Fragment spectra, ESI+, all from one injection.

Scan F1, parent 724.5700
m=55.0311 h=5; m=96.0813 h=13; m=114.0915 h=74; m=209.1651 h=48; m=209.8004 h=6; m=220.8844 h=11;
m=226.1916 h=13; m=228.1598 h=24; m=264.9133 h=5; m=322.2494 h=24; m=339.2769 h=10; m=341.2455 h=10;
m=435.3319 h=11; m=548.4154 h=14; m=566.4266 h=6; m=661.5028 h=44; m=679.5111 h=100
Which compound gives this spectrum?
By mass alone: 114.0915 C6H12NO+, 96.0813 C6H10N+. tR 4.7 min.

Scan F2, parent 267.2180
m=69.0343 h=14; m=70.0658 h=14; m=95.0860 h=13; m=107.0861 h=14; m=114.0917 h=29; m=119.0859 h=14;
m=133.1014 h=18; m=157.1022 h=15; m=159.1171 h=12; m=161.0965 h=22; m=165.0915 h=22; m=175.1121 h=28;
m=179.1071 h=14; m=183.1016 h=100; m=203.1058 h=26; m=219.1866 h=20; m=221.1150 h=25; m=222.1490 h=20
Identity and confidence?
By mass alone: 114.0917 C6H12NO+, 70.0658 C4H8N+. tR 4.7 min.

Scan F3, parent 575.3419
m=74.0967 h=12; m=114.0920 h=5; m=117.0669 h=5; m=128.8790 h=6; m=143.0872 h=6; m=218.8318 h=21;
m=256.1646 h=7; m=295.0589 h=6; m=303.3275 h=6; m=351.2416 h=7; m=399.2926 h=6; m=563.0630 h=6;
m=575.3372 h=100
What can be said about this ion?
By mass alone: 114.0920 C6H12NO+, 74.0967 C4H12N+. tR 4.8 min.

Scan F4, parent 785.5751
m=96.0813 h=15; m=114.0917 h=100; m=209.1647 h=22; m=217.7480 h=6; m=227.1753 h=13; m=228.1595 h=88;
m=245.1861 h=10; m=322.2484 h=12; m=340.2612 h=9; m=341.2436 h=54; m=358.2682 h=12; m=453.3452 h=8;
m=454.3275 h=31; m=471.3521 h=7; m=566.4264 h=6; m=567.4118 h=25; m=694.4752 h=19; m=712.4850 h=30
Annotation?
By mass alone: 114.0917 C6H12NO+, 96.0813 C6H10N+. tR 4.9 min.

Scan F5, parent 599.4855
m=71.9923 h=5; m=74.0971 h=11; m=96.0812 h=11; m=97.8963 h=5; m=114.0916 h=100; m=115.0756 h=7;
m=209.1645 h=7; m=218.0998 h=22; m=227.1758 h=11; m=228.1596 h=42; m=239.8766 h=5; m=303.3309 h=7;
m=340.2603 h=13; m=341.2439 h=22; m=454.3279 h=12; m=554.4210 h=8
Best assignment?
By mass alone: 115.0756 C6H11O2+, 114.0916 C6H12NO+, 96.0812 C6H10N+, 74.0971 C4H12N+. tR 5.0 min.

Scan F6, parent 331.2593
m=67.0549 h=24 C5H7+; m=74.0971 h=74 C4H12N+; m=95.0497 h=15 C6H7O+; m=114.0917 h=100 C6H12NO+; m=127.0756 h=25 C7H11O2+; m=171.1168 h=10 C13H15+ (C4H20N2O4 lost);
m=183.1170 h=12; m=197.1326 h=15; m=208.1336 h=16; m=211.1123 h=11; m=225.1278 h=13; m=226.1438 h=13;
m=239.1432 h=12; m=240.1597 h=12; m=258.1697 h=25; m=267.1384 h=10; m=285.1487 h=20; m=313.1439 h=10
Identity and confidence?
Tentative composition C17H35N2O4+. Confidence 0.52. tR 5.1 min.

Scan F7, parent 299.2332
m=57.0706 h=13 C4H9+; m=74.0971 h=100 C4H12N+; m=84.0812 h=15 C5H10N+; m=85.0654 h=26 C5H9O+; m=96.0813 h=12 C6H10N+; m=114.0915 h=27 C6H12NO+ (C10H19NO2 lost);
m=157.1014 h=12 C12H13+ (C4H18N2O3 lost); m=169.1015 h=13; m=170.1542 h=32 C10H20NO+ (C6H11NO2 lost); m=183.1170 h=15; m=197.1323 h=12; m=198.1489 h=46 C11H20NO2+ (C5H11NO lost);
m=208.1331 h=18; m=211.1113 h=14; m=212.1264 h=13; m=225.1270 h=12; m=253.1227 h=10; m=253.1581 h=15
Which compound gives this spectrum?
Tentative composition C16H31N2O3+. A better scan would help confirm this. Confidence 0.89. tR 5.1 min.

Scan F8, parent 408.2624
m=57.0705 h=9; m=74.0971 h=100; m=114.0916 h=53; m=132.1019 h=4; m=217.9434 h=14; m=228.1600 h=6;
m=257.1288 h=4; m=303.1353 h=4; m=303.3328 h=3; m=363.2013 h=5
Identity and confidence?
By mass alone: 114.0916 C6H12NO+, 74.0971 C4H12N+, 57.0705 C4H9+. tR 5.2 min.

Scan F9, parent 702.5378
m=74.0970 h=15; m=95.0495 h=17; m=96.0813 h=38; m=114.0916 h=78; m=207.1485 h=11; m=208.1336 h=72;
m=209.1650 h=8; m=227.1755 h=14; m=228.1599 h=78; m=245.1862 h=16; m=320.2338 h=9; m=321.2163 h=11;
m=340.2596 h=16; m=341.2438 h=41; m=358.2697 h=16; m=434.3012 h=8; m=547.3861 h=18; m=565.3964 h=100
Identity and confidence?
By mass alone: 114.0916 C6H12NO+, 96.0813 C6H10N+, 95.0495 C6H7O+, 74.0970 C4H12N+. tR 5.3 min.

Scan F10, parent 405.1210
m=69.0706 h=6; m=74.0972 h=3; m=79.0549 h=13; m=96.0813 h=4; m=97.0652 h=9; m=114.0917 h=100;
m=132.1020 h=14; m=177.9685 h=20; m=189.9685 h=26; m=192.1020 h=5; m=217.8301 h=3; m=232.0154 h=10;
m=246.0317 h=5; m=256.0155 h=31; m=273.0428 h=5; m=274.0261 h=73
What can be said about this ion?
By mass alone: 132.1020 C6H14NO2+, 114.0917 C6H12NO+, 97.0652 C6H9O+, 79.0549 C6H7+. tR 5.4 min.

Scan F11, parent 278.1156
m=100.0759 h=3; m=101.0603 h=4 C5H9O2+ (C8H12KNO lost); m=111.0448 h=9 C6H7O2+ (C7H14KNO lost); m=114.0919 h=12 C6H12NO+ (C7H9KO2 lost); m=118.0422 h=100 C8H6O+•; m=129.0552 h=3;
m=150.0681 h=3; m=218.9860 h=8; m=228.0787 h=5 C12H15KNO+ (CH6O2 lost); m=232.1092 h=6; m=260.1038 h=8
Which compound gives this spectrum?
Tentative composition C13H21KNO3+. Another ion of the same compound would help confirm this. Confidence 0.60. tR 5.4 min.

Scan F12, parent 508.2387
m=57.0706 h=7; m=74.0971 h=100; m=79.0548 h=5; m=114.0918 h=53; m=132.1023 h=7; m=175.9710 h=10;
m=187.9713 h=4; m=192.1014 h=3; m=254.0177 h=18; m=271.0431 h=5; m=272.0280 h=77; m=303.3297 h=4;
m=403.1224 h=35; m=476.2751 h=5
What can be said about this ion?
By mass alone: 132.1023 C6H14NO2+, 114.0918 C6H12NO+, 74.0971 C4H12N+. tR 5.4 min.

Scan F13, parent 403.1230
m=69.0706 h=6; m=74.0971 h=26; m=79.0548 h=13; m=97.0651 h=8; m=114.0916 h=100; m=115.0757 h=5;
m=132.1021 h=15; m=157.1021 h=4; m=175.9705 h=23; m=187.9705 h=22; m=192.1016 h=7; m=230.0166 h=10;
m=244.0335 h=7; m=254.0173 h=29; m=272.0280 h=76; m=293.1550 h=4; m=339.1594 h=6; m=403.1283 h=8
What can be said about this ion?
By mass alone: 132.1021 C6H14NO2+, 114.0916 C6H12NO+, 97.0651 C6H9O+, 79.0548 C6H7+, 74.0971 C4H12N+, 69.0706 C5H9+. tR 5.4 min.

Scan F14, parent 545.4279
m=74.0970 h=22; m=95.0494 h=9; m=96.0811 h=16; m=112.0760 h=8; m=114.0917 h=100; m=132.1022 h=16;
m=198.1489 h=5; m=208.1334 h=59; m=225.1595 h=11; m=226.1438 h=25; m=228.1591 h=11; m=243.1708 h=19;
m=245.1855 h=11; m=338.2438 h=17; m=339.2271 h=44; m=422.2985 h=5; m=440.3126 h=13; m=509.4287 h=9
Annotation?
By mass alone: 132.1022 C6H14NO2+, 114.0917 C6H12NO+, 112.0760 C6H10NO+, 96.0811 C6H10N+, 95.0494 C6H7O+, 74.0970 C4H12N+. tR 5.4 min.

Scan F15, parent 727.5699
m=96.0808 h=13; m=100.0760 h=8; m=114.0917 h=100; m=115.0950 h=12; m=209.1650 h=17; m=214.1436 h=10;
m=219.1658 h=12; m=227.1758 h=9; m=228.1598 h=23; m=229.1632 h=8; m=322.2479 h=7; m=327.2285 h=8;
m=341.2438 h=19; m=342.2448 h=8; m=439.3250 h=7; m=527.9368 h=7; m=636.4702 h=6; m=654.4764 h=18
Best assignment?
By mass alone: 114.0917 C6H12NO+, 100.0760 C5H10NO+, 96.0808 C6H10N+. tR 5.5 min.

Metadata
Source given for the study: environmental samples
Acquired on: Q Exactive HF
Preparation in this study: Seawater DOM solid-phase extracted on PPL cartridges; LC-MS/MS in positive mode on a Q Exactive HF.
This injection: setting: incubation experiment E2; extract: PPL solid-phase extraction; method: LC-MS/MS positive mode, Q Exactive HF; material: seawater dissolved organic matter
Title: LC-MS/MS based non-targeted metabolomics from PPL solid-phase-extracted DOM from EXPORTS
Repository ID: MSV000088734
